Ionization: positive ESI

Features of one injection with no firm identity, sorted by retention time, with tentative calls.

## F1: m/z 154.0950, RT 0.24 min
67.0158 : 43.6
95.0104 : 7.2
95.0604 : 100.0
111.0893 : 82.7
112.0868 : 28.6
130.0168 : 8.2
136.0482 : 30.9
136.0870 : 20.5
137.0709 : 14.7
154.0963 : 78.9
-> Tentative composition C5H13N3NaO+. (p = 0.55).
Peaks:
154.0963 C5H13N3NaO+ precursor
112.0868 C5H10N3+
111.0893 C4H12N2Na+
95.0604 C5H7N2+
67.0158 C2H4NaO+

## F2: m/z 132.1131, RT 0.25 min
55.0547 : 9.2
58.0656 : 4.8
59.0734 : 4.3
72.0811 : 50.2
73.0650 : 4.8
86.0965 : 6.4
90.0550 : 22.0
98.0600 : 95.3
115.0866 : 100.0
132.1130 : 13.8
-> Tentatively N-carbamoylputrescine, NCCCCNC(N)=O (C5H13N3O, [M+H]+). (p = 0.68).
Peaks:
132.1130 C5H14N3O+ precursor
115.0866 C5H11N2O+
73.0650 C4H9O+
72.0811 C4H10N+
58.0656 C3H8N+
55.0547 C4H7+
Structure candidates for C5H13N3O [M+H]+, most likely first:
N-carbamoylputrescine, NCCCCNC(N)=O: 0.68
other: 0.32

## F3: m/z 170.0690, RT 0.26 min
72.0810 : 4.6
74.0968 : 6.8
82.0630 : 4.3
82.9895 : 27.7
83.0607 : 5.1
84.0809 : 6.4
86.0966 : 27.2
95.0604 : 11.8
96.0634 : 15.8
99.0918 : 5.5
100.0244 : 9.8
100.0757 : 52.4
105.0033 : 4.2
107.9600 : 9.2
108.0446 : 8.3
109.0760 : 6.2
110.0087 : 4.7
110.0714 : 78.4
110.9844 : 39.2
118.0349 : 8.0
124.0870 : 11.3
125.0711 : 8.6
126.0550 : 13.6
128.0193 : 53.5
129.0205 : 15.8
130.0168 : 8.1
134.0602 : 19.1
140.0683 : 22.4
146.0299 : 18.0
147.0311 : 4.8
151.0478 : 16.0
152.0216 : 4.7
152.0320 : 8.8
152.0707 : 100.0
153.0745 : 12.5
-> Composition C5H13KN3O+; not identified further. Another ion of the same compound would help confirm this.

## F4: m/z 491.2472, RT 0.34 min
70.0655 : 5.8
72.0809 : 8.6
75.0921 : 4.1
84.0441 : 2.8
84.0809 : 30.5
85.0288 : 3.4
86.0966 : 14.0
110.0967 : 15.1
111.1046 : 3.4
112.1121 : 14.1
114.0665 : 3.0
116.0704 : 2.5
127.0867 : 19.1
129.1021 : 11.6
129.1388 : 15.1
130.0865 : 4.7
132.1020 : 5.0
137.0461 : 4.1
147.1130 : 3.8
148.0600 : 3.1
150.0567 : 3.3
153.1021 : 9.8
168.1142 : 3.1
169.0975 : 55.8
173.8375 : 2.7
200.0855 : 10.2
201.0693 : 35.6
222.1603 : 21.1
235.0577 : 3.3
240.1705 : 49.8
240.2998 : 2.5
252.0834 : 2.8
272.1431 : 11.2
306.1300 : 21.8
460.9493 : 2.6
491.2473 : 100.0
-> By mass alone: 169.0975 C8H13N2O2+, 147.1130 C6H15N2O2+, 132.1020 C6H14NO2+, 130.0865 C6H12NO2+, 129.1388 C7H17N2+, 112.1121 C7H14N+, 110.0967 C7H12N+, 86.0966 C5H12N+, 85.0288 C4H5O2+, 84.0809 C5H10N+, 75.0921 C3H11N2+, 72.0809 C4H10N+, 70.0655 C4H8N+. Formula candidates: C28H35N4O2S+ (score 0.08, explains 100%).

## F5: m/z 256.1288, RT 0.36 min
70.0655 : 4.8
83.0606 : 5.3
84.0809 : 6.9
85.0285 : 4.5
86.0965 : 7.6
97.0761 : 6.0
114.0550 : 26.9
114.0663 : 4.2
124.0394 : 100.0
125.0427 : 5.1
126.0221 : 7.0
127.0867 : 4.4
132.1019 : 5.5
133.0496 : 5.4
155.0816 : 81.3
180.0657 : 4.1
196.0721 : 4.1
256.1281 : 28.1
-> Composition C11H18N3O4+; not identified further. This scan alone may not settle the call. (p = 0.94).
Peaks:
256.1281 C11H18N3O4+ precursor
196.0721 C8H10N3O3+
180.0657 C9H10NO3+
155.0816 C7H11N2O2+
133.0496 C5H9O4+
132.1019 C6H14NO2+
127.0867 C6H11N2O+
124.0394 C6H6NO2+
114.0663 C4H8N3O+
114.0550 C5H8NO2+
97.0761 C5H9N2+
86.0965 C5H12N+
85.0285 C4H5O2+
84.0809 C5H10N+
83.0606 C4H7N2+
70.0655 C4H8N+

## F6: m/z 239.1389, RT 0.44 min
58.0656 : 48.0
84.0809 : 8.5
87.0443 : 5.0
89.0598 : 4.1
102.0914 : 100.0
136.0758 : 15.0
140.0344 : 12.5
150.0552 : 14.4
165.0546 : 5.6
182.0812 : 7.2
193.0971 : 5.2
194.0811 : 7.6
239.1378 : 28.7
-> Tentative composition C12H19N2O3+. This scan alone may not settle the call. (p = 0.82).
Peaks:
239.1378 C12H19N2O3+ precursor
194.0811 C10H12NO3+
193.0971 C10H13N2O2+
182.0812 C9H12NO3+
165.0546 C9H9O3+
150.0552 C8H8NO2+
140.0344 C6H6NO3+
136.0758 C8H10NO+
102.0914 C5H12NO+
87.0443 C4H7O2+
84.0809 C5H10N+
58.0656 C3H8N+

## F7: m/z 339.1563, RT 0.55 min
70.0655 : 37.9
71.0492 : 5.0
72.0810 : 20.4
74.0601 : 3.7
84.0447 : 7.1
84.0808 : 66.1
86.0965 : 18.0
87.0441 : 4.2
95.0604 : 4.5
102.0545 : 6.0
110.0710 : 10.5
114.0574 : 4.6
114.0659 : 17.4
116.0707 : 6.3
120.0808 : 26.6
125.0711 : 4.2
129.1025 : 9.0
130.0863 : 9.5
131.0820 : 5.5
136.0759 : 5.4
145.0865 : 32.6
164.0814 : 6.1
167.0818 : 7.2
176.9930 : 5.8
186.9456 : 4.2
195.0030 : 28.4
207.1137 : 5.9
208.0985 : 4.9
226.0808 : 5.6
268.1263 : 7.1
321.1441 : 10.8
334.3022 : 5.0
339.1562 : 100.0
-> By mass alone: 167.0818 C8H11N2O2+, 145.0865 C7H13O3+, 136.0759 C8H10NO+, 129.1025 C6H13N2O+, 125.0711 C6H9N2O+, 120.0808 C8H10N+, 116.0707 C5H10NO2+, 114.0659 C4H8N3O+, 110.0710 C5H8N3+, 102.0545 C4H8NO2+, 95.0604 C5H7N2+, 87.0441 C4H7O2+, 86.0965 C5H12N+, 84.0808 C5H10N+, 84.0447 C4H6NO+, 74.0601 C3H8NO+, 72.0810 C4H10N+, 71.0492 C4H7O+, 70.0655 C4H8N+. Formula candidates: C16H23N2O6+ (score 0.12, explains 80%).

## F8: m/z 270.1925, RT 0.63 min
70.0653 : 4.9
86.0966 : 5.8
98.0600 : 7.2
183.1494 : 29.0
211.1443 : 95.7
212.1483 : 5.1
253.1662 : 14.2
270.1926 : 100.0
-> Tentatively cyclo(L-Leu-Arg), CC(C)CC1NC(=O)C(CCCNC(=N)N)NC1=O or a related isomer (C12H23N5O2, [M+H]+). (p = 0.51).
Peaks:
270.1926 C12H24N5O2+ precursor
253.1662 C12H21N4O2+
211.1443 C11H19N2O2+
183.1494 C10H19N2O+
98.0600 C5H8NO+
86.0966 C5H12N+
70.0653 C4H8N+
Structure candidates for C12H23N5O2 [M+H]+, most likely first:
cyclo(L-Leu-Arg), CC(C)CC1NC(=O)C(CCCNC(=N)N)NC1=O: 0.36
CCC(C)C1NC(=O)C(CCCNC(=N)N)NC1=O (in silico): 0.08
other: 0.56

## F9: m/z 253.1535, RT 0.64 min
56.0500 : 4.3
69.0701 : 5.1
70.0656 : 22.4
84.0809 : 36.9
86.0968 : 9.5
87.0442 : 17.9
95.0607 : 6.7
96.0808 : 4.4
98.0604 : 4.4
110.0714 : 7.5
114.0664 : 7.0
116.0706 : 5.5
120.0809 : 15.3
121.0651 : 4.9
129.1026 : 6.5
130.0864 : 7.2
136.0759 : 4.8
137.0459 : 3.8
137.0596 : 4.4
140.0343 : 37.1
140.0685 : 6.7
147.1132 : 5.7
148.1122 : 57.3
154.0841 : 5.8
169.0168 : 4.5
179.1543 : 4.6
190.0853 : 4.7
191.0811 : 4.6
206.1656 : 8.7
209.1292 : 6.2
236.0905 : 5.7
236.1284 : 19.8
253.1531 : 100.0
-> Tentative composition C11H22N2NaO3+. This scan alone may not settle the call. (p = 0.60).
Peaks:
253.1531 C11H22N2NaO3+ precursor
179.1543 C11H19N2+
154.0841 C6H13NNaO2+
148.1122 C10H14N+
147.1132 C6H15N2O2+
140.0685 C5H11NNaO2+
137.0596 C8H9O2+
136.0759 C8H10NO+
130.0864 C6H12NO2+
129.1026 C6H13N2O+
121.0651 C8H9O+
120.0809 C8H10N+
116.0706 C5H10NO2+
98.0604 C5H8NO+
96.0808 C6H10N+
95.0607 C5H7N2+
87.0442 C4H7O2+
86.0968 C5H12N+
84.0809 C5H10N+
70.0656 C4H8N+
69.0701 C5H9+
56.0500 C3H6N+

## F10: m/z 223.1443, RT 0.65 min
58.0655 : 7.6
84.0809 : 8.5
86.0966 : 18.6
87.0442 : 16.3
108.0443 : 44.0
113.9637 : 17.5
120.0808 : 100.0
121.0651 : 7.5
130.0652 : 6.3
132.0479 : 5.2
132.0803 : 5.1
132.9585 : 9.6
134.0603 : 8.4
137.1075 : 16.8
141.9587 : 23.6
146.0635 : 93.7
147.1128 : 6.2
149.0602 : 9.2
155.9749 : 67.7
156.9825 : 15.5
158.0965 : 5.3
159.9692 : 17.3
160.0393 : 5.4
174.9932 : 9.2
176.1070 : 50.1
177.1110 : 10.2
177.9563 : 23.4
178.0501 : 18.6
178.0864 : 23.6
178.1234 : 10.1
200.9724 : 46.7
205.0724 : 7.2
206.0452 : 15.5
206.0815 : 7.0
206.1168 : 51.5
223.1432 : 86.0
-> Losses from the precursor: NH3 to 206.1168, CH3NO to 178.1234, C2H7N to 178.0864. By mass alone: 137.1075 C8H13N2+, 132.0803 C9H10N+, 121.0651 C8H9O+, 120.0808 C8H10N+, 87.0442 C4H7O2+, 86.0966 C5H12N+, 84.0809 C5H10N+, 58.0655 C3H8N+.

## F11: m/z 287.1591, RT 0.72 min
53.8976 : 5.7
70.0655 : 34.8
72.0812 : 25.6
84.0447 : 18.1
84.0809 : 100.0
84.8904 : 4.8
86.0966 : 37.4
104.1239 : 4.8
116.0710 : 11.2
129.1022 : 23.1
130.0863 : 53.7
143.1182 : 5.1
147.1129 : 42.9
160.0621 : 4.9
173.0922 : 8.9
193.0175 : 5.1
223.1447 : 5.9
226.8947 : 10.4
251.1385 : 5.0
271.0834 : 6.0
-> Likely formula C13H22N2O5 ([M+H]+, ion C13H23N2O5+). Likely class: Carboxylic acids and derivatives. (p = 0.74).
Peaks:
251.1385 C13H19N2O3+
223.1447 C12H19N2O2+
173.0922 C7H13N2O3+
147.1129 C6H15N2O2+
143.1182 C7H15N2O+
130.0863 C6H12NO2+
129.1022 C6H13N2O+
116.0710 C5H10NO2+
86.0966 C5H12N+
84.0809 C5H10N+
84.0447 C4H6NO+
72.0812 C4H10N+
70.0655 C4H8N+

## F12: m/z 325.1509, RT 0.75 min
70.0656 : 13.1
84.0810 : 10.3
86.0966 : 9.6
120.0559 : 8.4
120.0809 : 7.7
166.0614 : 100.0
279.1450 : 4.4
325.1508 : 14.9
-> Formula candidates: C14H21N4O5+ (score 0.53, explains 87%). The first would be C14H20N4O5 as [M+H]+. Assuming C14H21N4O5+: main product ions: 279.1450 C13H19N4O3+, 166.0614 C7H8N3O2+, 120.0809 C8H10N+, 120.0559 C6H6N3+, 86.0966 C5H12N+, 84.0810 C5H10N+, 70.0656 C4H8N+.

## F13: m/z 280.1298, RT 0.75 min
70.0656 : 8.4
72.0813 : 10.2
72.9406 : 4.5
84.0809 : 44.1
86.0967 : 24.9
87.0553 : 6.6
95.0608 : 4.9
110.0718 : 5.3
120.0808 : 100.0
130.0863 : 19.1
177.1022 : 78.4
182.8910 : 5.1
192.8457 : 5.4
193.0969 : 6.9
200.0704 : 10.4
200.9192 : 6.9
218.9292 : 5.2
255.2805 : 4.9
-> Tentatively asparaginyl-phenylalanine, NC(=O)CC(N)C(=O)NC(Cc1ccccc1)C(=O)O or a related isomer (C13H17N3O4, [M+H]+). (p = 0.65).
Peaks:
200.0704 C12H10NO2+
193.0969 C10H13N2O2+
177.1022 C10H13N2O+
130.0863 C6H12NO2+
120.0808 C8H10N+
110.0718 C5H8N3+
95.0608 C5H7N2+
87.0553 C3H7N2O+
86.0967 C5H12N+
84.0809 C5H10N+
72.0813 C4H10N+
70.0656 C4H8N+
Structure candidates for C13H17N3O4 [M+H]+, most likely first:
asparaginyl-phenylalanine, NC(=O)CC(N)C(=O)NC(Cc1ccccc1)C(=O)O: 0.65
other: 0.35

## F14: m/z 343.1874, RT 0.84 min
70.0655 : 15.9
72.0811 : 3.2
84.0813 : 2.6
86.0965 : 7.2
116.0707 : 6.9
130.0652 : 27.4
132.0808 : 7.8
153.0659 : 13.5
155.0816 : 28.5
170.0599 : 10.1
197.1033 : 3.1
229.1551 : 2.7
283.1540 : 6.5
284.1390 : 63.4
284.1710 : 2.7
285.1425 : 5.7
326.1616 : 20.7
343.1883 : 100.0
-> Tentatively NC(N)=NCCCC1NC(=O)C(Cc2c[nH]c3ccccc23)NC1=O or a related isomer (C17H22N6O2, [M+H]+). (p = 0.54).
Peaks:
343.1883 C17H23N6O2+ precursor
326.1616 C17H20N5O2+
284.1390 C16H18N3O2+
197.1033 C8H13N4O2+
170.0599 C11H8NO+
155.0816 C7H11N2O2+
153.0659 C7H9N2O2+
132.0808 C9H10N+
130.0652 C9H8N+
116.0707 C5H10NO2+
86.0965 C5H12N+
84.0813 C5H10N+
72.0811 C4H10N+
70.0655 C4H8N+
Structure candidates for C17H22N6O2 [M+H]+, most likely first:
NC(N)=NCCCC1NC(=O)C(Cc2c[nH]c3ccccc23)NC1=O: 0.54
other: 0.46

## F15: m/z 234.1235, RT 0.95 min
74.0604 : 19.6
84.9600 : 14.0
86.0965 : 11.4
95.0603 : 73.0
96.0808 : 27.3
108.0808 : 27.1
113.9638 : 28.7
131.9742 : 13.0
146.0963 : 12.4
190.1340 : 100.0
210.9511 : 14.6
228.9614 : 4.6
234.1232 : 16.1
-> Tentative composition C12H16N3O2+. (p = 0.65).
Peaks:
234.1232 C12H16N3O2+ precursor
190.1340 C11H16N3+
146.0963 C10H12N+
108.0808 C7H10N+
96.0808 C6H10N+
95.0603 C5H7N2+
86.0965 C5H12N+
74.0604 C3H8NO+
Structure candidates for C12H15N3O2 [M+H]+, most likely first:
Cc1ccc(C)n1C(Cc1cnc[nH]1)C(=O)O: 0.41
Cc1cc(C(=O)O)c(C)n1CCc1cnc[nH]1: 0.09
other: 0.50
